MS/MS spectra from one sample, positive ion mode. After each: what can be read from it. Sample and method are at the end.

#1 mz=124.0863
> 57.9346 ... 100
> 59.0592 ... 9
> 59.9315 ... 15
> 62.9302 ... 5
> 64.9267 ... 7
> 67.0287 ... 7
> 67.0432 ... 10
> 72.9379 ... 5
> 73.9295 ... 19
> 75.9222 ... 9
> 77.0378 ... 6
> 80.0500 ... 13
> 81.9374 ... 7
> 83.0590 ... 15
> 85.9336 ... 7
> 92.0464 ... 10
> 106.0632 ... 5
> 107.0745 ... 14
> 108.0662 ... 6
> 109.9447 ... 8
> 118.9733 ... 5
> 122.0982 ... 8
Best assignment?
Best ion formula, uncertain: C6H10N3+. This spectrum alone may not be enough to confirm it. Some main peaks are unassigned, so the spectrum may be mixed. Eluted at 619 s.

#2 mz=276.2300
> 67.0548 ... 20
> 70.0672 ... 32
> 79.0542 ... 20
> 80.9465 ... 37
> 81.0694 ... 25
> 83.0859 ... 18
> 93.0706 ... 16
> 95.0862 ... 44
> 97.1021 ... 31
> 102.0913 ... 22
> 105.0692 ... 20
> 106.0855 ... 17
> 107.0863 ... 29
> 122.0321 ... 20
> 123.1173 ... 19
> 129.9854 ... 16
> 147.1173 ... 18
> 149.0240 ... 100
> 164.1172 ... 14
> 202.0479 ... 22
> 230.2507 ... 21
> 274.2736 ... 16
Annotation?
The ion is C16H31NNaO+. Another ion of the same compound would help confirm this. Eluted at 573 s.

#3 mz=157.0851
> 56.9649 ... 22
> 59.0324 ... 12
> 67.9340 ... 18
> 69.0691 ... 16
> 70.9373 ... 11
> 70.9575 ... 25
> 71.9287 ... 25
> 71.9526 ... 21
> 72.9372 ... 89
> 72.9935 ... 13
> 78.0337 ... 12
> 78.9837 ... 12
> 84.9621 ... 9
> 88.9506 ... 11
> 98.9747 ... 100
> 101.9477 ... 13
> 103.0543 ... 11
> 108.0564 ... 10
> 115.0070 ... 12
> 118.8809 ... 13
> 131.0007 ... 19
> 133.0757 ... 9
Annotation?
Neutral losses: 3 H2O to 103.0543. Eluted at 420 s.

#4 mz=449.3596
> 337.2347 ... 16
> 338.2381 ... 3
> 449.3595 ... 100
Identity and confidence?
Likely formula C26H50O4 ([M+Na]+, ion C26H50NaO4+). Another ion of the same compound would help confirm this. Confidence 0.92. Eluted at 773 s.
Fragment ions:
- m/z 337.2347 C18H34NaO4+
- m/z 449.3595 C26H50NaO4+ (precursor)

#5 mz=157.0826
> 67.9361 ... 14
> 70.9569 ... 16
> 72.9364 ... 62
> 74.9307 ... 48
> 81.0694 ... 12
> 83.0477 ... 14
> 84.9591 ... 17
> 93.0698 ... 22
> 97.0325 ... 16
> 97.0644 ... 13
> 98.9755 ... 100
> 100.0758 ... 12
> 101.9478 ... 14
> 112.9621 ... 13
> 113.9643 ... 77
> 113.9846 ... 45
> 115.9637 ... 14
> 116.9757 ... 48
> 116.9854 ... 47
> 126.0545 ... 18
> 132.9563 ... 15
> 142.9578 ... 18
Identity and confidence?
Not annotated. Eluted at 360 s.

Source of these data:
Study design: Pseudomonas psychrophila JB418 was grown on 10% cheese curd agar and extracted with acetonitrile for LC-MS/MS. Individual biological replicates, a pooled replicate, medium controls and solvent blanks were analysed.
Run type: blank
Dataset: 20200311 Pseudomonas psychrophila sp JB418 MS2
